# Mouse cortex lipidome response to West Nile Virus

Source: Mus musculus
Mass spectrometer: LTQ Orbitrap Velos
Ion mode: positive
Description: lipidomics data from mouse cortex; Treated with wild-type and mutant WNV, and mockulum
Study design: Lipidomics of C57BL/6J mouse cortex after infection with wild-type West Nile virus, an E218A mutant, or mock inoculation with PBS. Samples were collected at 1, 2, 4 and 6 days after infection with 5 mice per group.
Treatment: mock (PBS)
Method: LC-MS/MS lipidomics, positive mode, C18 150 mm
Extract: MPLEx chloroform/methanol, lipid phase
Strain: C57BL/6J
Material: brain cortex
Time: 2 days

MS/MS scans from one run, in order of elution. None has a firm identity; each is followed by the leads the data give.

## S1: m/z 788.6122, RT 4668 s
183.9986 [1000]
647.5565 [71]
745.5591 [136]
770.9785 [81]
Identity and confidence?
Best ion formula, uncertain: C44H87NO8P+. This scan alone may not settle the call.

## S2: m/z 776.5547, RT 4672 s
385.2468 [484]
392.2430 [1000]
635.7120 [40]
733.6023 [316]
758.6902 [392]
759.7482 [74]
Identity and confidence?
Best ion formula, uncertain: C45H79NO7P+.

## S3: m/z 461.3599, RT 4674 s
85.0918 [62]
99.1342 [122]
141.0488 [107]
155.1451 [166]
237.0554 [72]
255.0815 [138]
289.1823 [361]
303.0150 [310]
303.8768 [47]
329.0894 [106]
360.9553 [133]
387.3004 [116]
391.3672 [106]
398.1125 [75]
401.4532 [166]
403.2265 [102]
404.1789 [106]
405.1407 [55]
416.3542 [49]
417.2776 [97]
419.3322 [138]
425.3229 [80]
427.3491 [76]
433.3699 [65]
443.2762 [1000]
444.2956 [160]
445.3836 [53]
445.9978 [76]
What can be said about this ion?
Best ion formula, uncertain: C29H49O4+. This scan alone may not settle the call.

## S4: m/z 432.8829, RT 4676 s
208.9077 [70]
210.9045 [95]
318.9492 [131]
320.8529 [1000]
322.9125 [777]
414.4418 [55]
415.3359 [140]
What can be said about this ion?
Reads as inorganic or metal-containing ion. This scan alone may not settle the call.

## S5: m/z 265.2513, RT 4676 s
93.0695 [21] [C7H9+]
95.0853 [106] [C7H11+]
97.0647 [33] [C6H9O+]
97.1010 [127] [C7H13+]
107.0852 [38] [C8H11+]
109.1010 [106] [C8H13+]
111.0802 [50] [C7H11O+]
111.1165 [77] [C8H15+]
121.1008 [78] [C9H13+]
123.1165 [50] [C9H15+]
125.0955 [29] [C8H13O+]
125.1325 [14] [C9H17+]
135.1165 [94] [C10H15+]
137.1319 [39] [C10H17+]
139.1114 [23] [C9H15O+]
149.1321 [80] [C11H17+]
151.1469 [26] [C11H19+]
153.1269 [15] [C10H17O+]
163.1476 [39] [C12H19+]
165.1632 [30] [C12H21+]
177.1633 [26] [C13H21+ (C5H12O lost)]
191.1786 [22] [C14H23+ (C4H10O lost)]
221.9906 [22]
222.9761 [278]
223.9772 [222]
224.9782 [121]
247.2412 [210] [C18H31+ (H2O lost)]
265.2511 [1000] [C18H33O+ precursor]
What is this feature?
Ion formula C18H33O+; adduct and structure open. Class: Fatty Acyls.

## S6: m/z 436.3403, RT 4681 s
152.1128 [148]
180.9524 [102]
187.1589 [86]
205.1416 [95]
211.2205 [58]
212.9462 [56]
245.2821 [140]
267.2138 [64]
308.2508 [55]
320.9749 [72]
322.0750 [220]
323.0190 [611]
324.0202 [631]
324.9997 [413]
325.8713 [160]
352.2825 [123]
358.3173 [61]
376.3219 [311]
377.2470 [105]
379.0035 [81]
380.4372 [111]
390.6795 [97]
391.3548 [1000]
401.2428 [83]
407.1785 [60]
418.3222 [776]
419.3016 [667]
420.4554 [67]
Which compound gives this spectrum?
Best ion formula, uncertain: C26H46NO4+. Some main peaks are unassigned, so the spectrum may be mixed.

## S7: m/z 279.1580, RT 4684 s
91.0732 [106]
93.0704 [145] [C7H9+]
95.0853 [342] [C7H11+]
99.9817 [117]
107.0854 [252] [C8H11+]
109.1007 [405] [C8H13+]
121.1002 [216] [C9H13+]
123.0803 [225] [C8H11O+]
123.1169 [313] [C9H15+]
133.1016 [125] [C10H13+]
135.1161 [190] [C10H15+]
137.0959 [193] [C9H13O+]
137.1335 [117]
149.0228 [1000] [C8H5O3+]
149.1313 [193] [C11H17+]
159.1170 [123] [C12H15+]
161.1330 [162] [C12H17+]
163.1124 [195]
163.1481 [117] [C12H19+]
173.1294 [124]
191.1038 [129]
201.0464 [357]
219.0564 [261]
219.1363 [121]
221.1149 [204]
261.1608 [231]
261.2178 [205]
275.0381 [120]
What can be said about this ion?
Ion C16H23O4+, likely [M+H]+ of C16H22O4; structure open. Class: Benzene and substituted derivatives.
Ranked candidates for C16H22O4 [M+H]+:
  Dibutyl phthalate, CCCCOC(=O)c1ccccc1C(=O)OCCCC, p=0.30
  Diisobutyl phthalate, CC(C)COC(=O)c1ccccc1C(=O)OCC(C)C, p=0.07
  none of these, p=0.63

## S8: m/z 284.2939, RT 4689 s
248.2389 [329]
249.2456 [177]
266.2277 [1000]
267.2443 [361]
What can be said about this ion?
Best ion formula, uncertain: C18H38NO+.
